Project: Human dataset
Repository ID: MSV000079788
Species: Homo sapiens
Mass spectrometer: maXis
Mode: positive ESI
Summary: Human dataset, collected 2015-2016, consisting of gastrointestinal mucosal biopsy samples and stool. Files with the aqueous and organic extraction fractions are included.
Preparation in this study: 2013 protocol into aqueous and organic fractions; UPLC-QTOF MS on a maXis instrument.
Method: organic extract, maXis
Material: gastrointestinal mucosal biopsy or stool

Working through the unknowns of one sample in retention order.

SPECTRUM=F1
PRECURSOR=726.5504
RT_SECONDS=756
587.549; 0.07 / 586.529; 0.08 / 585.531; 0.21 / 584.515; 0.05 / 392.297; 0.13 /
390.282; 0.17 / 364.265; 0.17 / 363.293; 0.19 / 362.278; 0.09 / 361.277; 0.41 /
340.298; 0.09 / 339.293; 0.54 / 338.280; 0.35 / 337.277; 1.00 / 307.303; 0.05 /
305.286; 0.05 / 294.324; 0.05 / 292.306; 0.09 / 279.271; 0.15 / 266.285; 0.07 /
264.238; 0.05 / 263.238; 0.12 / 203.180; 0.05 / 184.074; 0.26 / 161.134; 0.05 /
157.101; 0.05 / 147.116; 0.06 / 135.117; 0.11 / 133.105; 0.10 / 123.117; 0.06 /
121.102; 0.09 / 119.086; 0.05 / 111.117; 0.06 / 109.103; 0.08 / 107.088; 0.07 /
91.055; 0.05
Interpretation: Tentative composition C41H76NO9+. This scan alone may not settle the call. (p = 0.81).
Peak formulas, by exact mass: 91.055 C7H7+ | 111.117 C8H15+ | 123.117 C9H15+ | 135.117 C10H15+ | 147.116 C11H15+ | 157.101 C12H13+ | 337.277 C24H35N+• | 361.277 C26H35N+• | 363.293 C26H37N+• | 390.282 C20H40NO6+ | 392.297 C20H42NO6+

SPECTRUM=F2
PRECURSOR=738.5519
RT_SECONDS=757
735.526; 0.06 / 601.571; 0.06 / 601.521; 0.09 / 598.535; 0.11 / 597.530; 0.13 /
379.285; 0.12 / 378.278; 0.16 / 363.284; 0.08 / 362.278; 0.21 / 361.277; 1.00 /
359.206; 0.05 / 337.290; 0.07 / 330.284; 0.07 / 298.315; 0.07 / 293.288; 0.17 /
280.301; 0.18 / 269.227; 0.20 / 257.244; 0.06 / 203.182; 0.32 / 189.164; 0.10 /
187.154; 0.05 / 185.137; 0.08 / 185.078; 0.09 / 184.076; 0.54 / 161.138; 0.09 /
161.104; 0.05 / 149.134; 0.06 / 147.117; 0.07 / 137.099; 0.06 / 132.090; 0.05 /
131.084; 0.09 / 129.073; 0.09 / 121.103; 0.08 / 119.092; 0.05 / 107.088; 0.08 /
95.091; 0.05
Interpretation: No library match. Formula: undetermined. Losses from the precursor: C2H8NO4P to 597.530. Fragments with one fitting formula: 161.138 C6H17N4O+, 147.117 C11H15+, 131.084 C10H11+.

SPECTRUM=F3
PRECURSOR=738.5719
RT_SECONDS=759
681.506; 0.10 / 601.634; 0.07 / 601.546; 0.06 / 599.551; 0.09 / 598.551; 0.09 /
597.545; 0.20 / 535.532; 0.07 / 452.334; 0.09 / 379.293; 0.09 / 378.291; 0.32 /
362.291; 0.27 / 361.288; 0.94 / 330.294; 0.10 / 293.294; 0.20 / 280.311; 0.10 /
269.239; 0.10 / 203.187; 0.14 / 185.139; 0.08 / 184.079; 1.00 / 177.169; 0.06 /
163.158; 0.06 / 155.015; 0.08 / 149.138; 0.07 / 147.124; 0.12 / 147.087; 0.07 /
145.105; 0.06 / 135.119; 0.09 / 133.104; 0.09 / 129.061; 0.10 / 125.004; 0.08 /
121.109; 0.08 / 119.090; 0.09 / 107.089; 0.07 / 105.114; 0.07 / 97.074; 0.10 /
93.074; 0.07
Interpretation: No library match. Formula: undetermined. Fragments with one fitting formula: 149.138 C5H17N4O+, 147.124 C5H15N4O+, 105.114 C3H13N4+.

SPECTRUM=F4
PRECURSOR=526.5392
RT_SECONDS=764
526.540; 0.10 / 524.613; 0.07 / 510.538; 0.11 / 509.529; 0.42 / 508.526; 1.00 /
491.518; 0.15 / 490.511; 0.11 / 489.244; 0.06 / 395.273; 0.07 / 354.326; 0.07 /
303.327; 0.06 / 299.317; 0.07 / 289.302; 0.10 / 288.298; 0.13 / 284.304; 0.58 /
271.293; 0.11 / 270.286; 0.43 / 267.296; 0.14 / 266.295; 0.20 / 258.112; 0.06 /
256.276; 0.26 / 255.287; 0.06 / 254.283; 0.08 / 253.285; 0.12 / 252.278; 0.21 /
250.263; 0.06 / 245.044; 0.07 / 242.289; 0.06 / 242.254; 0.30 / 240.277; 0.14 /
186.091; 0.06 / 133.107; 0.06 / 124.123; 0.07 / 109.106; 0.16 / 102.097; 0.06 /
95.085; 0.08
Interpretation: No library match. Formula: undetermined. Losses from the precursor: H2O to 508.526. Fragments with one fitting formula: 95.085 C7H11+.

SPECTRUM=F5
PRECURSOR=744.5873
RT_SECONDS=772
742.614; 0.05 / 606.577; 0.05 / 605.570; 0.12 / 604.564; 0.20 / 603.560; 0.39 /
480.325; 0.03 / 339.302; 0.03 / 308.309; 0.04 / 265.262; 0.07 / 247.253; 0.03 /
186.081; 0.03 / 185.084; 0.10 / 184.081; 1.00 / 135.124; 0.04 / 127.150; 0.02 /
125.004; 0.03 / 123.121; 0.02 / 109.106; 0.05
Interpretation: Tentative composition C42H83NO7P+. This scan alone may not settle the call.

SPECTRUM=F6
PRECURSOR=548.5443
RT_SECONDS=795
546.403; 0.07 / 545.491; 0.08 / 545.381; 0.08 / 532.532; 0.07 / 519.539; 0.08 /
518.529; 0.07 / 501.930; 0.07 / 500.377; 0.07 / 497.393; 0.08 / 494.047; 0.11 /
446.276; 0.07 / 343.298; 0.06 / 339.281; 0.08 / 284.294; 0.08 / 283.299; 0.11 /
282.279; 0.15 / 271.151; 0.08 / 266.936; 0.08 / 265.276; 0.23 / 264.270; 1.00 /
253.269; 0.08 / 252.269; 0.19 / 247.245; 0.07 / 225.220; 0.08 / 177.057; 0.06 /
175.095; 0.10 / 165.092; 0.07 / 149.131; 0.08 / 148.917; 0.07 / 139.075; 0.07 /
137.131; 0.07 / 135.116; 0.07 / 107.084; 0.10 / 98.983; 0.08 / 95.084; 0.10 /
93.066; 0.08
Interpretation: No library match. Formula: undetermined. Fragments with one fitting formula: 135.116 C10H15+, 107.084 C8H11+.

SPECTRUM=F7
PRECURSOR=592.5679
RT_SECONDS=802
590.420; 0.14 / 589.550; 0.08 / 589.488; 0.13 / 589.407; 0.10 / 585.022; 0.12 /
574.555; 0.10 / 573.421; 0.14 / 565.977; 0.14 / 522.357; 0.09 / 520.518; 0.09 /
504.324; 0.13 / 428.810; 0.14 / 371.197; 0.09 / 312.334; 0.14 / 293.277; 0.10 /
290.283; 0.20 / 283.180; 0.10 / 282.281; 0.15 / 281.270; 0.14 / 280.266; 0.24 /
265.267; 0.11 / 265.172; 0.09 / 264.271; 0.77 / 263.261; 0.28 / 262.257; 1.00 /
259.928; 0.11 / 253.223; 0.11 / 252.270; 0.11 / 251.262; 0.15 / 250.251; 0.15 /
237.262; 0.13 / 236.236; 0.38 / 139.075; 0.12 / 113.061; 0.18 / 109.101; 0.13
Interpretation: Tentative composition C38H74NO3+.

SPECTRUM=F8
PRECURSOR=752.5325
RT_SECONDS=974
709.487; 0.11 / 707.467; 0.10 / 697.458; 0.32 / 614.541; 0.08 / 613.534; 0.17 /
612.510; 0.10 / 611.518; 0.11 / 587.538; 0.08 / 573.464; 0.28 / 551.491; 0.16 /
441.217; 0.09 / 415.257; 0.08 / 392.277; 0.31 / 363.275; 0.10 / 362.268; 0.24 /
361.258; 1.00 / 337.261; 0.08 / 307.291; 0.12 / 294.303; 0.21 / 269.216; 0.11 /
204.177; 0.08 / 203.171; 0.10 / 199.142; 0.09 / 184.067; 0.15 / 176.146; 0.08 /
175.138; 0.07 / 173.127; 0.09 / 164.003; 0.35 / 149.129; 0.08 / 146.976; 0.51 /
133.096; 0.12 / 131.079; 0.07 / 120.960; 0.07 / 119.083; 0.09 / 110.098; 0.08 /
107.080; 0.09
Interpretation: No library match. Formula: undetermined. Fragments with one fitting formula: 133.096 C5H13N2O2+, 107.080 C3H11N2O2+.

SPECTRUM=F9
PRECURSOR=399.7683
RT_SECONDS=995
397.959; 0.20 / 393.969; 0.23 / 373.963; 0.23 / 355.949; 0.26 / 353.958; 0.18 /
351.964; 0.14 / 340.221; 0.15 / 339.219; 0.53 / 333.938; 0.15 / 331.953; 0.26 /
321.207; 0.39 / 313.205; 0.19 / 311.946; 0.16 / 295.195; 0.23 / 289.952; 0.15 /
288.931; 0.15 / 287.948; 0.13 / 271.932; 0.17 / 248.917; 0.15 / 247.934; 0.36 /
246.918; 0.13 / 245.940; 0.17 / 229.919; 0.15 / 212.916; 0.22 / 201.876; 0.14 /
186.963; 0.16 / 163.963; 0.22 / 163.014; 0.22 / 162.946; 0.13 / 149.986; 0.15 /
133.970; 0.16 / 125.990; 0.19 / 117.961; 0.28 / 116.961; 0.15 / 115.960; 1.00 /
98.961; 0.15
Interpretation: Likely inorganic or metal-containing ion. This scan alone may not settle the call. (p = 0.74)

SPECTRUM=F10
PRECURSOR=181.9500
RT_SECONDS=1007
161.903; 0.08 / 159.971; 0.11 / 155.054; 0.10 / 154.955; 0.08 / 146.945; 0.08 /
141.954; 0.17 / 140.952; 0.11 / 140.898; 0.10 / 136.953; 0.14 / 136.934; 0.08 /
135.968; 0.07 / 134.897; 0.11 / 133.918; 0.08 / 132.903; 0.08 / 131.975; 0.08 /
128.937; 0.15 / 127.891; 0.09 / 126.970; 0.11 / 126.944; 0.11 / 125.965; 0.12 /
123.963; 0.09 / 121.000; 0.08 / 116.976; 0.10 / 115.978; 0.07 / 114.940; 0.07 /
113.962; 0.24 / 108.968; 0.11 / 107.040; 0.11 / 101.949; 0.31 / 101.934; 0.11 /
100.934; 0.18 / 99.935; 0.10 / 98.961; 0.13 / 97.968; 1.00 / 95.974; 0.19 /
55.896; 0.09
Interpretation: Likely inorganic or metal-containing ion. This scan alone may not settle the call. (p = 0.78)
